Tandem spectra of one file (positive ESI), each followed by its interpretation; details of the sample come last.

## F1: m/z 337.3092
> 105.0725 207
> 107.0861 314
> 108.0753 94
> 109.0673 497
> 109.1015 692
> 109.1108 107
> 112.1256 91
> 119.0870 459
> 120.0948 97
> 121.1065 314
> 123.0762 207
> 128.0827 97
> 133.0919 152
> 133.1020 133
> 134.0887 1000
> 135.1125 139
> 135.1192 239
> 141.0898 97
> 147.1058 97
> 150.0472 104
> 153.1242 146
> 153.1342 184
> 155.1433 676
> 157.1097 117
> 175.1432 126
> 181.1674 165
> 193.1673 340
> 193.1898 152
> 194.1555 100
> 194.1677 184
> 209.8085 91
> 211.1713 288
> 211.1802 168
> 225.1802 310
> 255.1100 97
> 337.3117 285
Small ions: 107.0861 C8H11+. No formula scored well. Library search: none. RT = 3.4 min CE 20.

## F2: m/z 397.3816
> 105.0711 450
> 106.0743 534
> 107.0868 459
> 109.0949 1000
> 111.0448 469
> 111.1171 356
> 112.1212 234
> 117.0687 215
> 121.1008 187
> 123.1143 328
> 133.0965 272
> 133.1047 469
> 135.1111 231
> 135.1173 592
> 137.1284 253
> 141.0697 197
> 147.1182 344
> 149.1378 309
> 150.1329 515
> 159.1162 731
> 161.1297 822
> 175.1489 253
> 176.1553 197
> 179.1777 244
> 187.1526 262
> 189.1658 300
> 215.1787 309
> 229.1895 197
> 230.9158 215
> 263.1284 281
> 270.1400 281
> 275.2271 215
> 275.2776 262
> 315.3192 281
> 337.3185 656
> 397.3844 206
Ion formula C29H49+; adduct and structure open. A better scan would help confirm this. Much of the strong signal is not assigned to this ion. RT = 3.5 min CE 20.

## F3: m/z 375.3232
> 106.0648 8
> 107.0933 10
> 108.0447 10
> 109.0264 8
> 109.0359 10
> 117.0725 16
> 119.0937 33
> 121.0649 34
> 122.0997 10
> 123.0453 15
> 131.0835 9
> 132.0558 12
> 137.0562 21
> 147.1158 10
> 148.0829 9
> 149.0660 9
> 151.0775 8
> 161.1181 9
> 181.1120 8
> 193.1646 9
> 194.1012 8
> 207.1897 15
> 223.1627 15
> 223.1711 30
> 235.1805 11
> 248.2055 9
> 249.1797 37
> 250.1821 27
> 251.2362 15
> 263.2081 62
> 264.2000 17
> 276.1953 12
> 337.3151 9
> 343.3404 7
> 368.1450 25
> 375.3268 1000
Tentative formulas, best first: C20H43N2O4+, score 0.09. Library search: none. RT = 3.5 min CE 20.

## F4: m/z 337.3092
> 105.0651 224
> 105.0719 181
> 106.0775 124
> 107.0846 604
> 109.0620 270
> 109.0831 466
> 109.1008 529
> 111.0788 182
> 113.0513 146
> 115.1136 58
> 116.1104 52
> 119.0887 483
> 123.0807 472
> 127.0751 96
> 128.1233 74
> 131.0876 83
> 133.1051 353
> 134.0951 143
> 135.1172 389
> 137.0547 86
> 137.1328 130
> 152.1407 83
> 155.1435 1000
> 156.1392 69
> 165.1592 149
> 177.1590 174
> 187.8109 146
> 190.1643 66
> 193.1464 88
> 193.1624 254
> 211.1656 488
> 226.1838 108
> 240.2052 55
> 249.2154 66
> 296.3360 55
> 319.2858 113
Ion formula probably C22H41O2+. Much of the strong signal is not assigned to this ion. RT = 3.5 min CE 20.

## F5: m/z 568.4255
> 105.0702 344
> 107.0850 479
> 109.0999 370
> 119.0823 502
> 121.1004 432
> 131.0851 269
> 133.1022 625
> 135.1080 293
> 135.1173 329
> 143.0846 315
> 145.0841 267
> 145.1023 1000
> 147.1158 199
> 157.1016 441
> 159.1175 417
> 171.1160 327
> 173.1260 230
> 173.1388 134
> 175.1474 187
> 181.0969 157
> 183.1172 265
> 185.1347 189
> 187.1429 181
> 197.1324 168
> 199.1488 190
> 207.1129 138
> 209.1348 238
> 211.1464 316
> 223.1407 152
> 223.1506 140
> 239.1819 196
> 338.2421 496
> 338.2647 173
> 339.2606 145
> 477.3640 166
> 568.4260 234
Precursor loses C3H9NO2 to 477.3640. Small ions: 135.1173 C10H15+. No formula scored well. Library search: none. RT = 3.5 min CE 20.

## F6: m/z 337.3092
> 101.0591 84 (C5H9O2+)
> 105.0641 264
> 107.0824 166
> 107.0913 46
> 109.0976 137
> 111.0800 84 (C7H11O+)
> 111.1190 53
> 115.1091 55
> 119.0862 125 (C9H11+)
> 121.0975 60
> 122.1002 82
> 123.0848 70
> 123.1169 187 (C9H15+)
> 124.1200 70
> 125.0555 70
> 125.0988 48
> 128.0799 58
> 133.1009 55 (C10H13+)
> 135.1173 67 (C10H15+)
> 137.0970 98 (C9H13O+)
> 137.1231 60
> 137.1332 168 (C10H17+)
> 144.0877 65
> 153.1206 96
> 155.1427 679 (C10H19O+ (C12H22O lost))
> 156.1358 79
> 175.1481 389 (C13H19+ (C9H22O2 lost))
> 183.1443 46
> 193.1589 202 (C13H21O+ (C9H20O lost))
> 199.1644 60
> 203.1840 62
> 211.1556 1000
> 211.1928 53
> 223.2021 60
> 224.2008 48
> 337.3077 55 (C22H41O2+ precursor)
Ion formula probably C22H41O2+. Confidence 0.66. RT = 3.5 min CE 20.

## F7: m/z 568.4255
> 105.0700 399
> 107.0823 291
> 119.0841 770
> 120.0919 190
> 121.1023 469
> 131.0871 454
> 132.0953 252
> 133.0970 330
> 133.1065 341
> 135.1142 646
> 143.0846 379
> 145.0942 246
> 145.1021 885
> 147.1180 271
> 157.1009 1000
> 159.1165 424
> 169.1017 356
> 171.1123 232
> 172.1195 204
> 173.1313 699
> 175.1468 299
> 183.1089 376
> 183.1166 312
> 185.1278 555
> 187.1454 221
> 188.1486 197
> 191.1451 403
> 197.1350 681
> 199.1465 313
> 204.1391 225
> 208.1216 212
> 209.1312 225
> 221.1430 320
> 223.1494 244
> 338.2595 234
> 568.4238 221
Small ions: 121.1023 C9H13+. No formula scored well. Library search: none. RT = 3.5 min CE 20.

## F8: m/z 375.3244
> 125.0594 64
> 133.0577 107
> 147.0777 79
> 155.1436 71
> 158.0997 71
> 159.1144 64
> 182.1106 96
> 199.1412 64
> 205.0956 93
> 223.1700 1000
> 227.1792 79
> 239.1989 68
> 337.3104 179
Tentative formulas, best first: C25H43O2+, score 0.78. Assuming C25H43O2+: peaks explained: 337.3104 C22H41O2+, 239.1989 C15H27O2+, 223.1700 C14H23O2+, 155.1436 C10H19O+, 125.0594 C7H9O2+. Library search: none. RT = 3.5 min CE 20.

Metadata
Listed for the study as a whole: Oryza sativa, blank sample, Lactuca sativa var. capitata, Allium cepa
Acquired on: Waters Xevo G2 Q-Tof
This injection: organism: Houttuynia cordata; tissue: shoot system
Study: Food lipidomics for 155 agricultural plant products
